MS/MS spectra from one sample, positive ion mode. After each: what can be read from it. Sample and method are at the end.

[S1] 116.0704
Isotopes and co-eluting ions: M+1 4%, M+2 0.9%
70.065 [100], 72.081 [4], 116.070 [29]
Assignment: Best structure, with high confidence: Proline, O=C(O)C1CCCN1 (C5H9NO2, [M+H]+). Likely class: Carboxylic acids and derivatives. Estimated probability 0.96. RT 7.3 min. Collision energy 50.
Ranked candidates for C5H9NO2 [M+H]+: Proline, O=C(O)C1CCCN1 0.96 | none of these 0.04
Peak assignments: 70.065 = C4H8N+ pyrrolinium (proline/pyrrolidine immonium) | 72.081 = C4H10N+ (CO2 lost) | 116.070 = C5H10NO2+ precursor

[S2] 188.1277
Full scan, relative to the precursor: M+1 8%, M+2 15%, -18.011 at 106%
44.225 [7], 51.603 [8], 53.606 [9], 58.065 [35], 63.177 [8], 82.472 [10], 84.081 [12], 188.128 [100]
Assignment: C9H18NO3+; most likely C9H17NO3 as [M+H]+. No structure assigned. Estimated probability 0.73. RT 7.3 min. Collision energy 50.
Peak assignments: 58.065 = C3H8N+ (C6H10O3 lost) | 84.081 = C5H10N+ (C4H8O3 lost) | 188.128 = C9H18NO3+ precursor

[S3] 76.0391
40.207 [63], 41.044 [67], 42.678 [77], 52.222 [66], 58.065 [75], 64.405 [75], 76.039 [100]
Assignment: Tentative composition C2H6NO2+. A better scan would help confirm this. Some main peaks are unassigned, so the spectrum may be mixed. RT 7.3 min. Collision energy 50.

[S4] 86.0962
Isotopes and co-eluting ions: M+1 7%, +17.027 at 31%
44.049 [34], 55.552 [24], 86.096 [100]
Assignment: C5H12N+; most likely C5H11N as [M+H]+. No structure assigned. A better scan would help confirm this. Estimated probability 0.78. RT 7.3 min. Collision energy 50.
Ranked candidates for C5H11N [M+H]+: Piperidine, C1CCNCC1 0.31 | none of these 0.69
Peak assignments: 44.049 = C2H6N+ (C3H6 lost) | 86.096 = C5H12N+ precursor

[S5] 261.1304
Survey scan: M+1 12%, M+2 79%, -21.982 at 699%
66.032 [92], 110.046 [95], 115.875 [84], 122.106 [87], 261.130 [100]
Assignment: The ion is C10H22NaO6+. This ion alone may not settle the call. RT 7.3 min. Collision energy 50.

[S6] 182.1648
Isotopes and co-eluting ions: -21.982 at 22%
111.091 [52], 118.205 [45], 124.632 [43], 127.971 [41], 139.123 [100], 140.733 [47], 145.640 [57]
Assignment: C10H20N3+; most likely C10H19N3 as [M+H]+. No structure assigned. Some main peaks are unassigned, so the spectrum may be mixed. RT 7.3 min. Collision energy 50.

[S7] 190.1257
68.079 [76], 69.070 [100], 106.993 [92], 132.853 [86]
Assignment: The ion is C9H20NOS+. Some main peaks are unassigned, so the spectrum may be mixed. The spectrum may be mixed. RT 7.3 min. Collision energy 50.

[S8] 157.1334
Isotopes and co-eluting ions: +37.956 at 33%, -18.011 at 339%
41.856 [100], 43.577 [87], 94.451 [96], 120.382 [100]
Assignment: Tentative composition C8H17N2O+. A better scan would help confirm this. Some main peaks are unassigned, so the spectrum may be mixed. RT 7.3 min. Collision energy 50.

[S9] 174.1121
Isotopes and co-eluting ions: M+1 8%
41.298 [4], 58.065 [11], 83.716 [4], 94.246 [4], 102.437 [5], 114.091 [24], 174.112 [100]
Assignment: The ion is C8H16NO3+. Estimated probability 0.99. RT 7.3 min. Collision energy 50.
Ranked candidates for C8H16NO3 [M]+: (4,4-dimethylmorpholin-4-ium-2-yl) acetate, CC(=O)OC1C[N+](C)(C)CCO1 0.15 | COC(=O)C1CC(O)C[N+]1(C)C (in silico) 0.03 | none of these 0.82
Peak assignments: 58.065 = C3H8N+ (C5H8O3 lost) | 114.091 = C6H12NO+ (C2H4O2 lost) | 174.112 = C8H16NO3+ precursor

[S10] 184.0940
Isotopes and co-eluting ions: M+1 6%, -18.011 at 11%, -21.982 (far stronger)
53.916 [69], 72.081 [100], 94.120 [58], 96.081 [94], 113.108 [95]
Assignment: Tentative composition C7H15NNaO3+. A better scan would help confirm this. RT 7.3 min. Collision energy 50.

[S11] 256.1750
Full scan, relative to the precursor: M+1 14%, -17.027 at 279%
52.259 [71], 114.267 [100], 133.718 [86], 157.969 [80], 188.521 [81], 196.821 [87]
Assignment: Tentative composition C10H26NO6+. This ion alone may not settle the call. Some main peaks are unassigned, so the spectrum may be mixed. RT 7.3 min. Collision energy 50.

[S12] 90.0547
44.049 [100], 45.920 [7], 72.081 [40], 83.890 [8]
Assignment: C3H8NO2+; most likely C3H7NO2 as [M+H]+. No structure assigned. Estimated probability 0.85. RT 7.3 min. Collision energy 50.
Ranked candidates for C3H7NO2 [M+H]+: Sarcosine, CNCC(=O)O 0.34 | none of these 0.66
Peak assignments: 44.049 = C2H6N+ (CH2O2 lost)

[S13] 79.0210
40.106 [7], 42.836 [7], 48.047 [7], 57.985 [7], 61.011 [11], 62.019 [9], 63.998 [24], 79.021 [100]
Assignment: Tentatively Dimethyl sulfoxide, C[S+](C)[O-] or a related isomer (C2H6OS, [M+H]+). Estimated probability 0.53. RT 7.3 min. Collision energy 50.
Ranked candidates: Dimethyl sulfoxide, C[S+](C)[O-] as [M+H]+ 0.37 | 2-Mercaptoethanol, OCCS as [M+H]+ 0.14 | hydroxy(dimethyl)sulfanium, C[S+](C)O as [M]+ 0.04 | none of these 0.45
Peak assignments: 61.011 = C2H5S+ (H2O lost) | 79.021 = C2H7OS+ precursor

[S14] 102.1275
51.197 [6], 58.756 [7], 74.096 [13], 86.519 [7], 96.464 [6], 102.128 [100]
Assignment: The ion is C6H16N+. A better scan would help confirm this. RT 7.3 min. Collision energy 50.

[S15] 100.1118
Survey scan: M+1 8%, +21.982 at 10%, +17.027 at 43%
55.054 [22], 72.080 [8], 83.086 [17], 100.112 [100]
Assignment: C6H14N+; most likely C6H13N as [M+H]+. No structure assigned. Likely class: Organonitrogen compounds. Estimated probability 0.88. RT 7.3 min. Collision energy 50.
Ranked candidates for C6H13N [M+H]+: Cyclohexylamine, NC1CCCCC1 0.12 | 2,2,3,3-tetramethylaziridine, CC1(C)NC1(C)C 0.04 | none of these 0.84
Peak assignments: 55.054 = C4H7+ (C2H7N lost) | 72.080 = C4H10N+ (C2H4 lost) | 83.086 = C6H11+ (NH3 lost) | 100.112 = C6H14N+ precursor

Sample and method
Species: Homo sapiens (uninfected)
Acquired on: Thermo Orbitrap Exploris 240
Dose: 41 µM
Time: 8 h
Health: uninfected
Material: red blood cells
Sample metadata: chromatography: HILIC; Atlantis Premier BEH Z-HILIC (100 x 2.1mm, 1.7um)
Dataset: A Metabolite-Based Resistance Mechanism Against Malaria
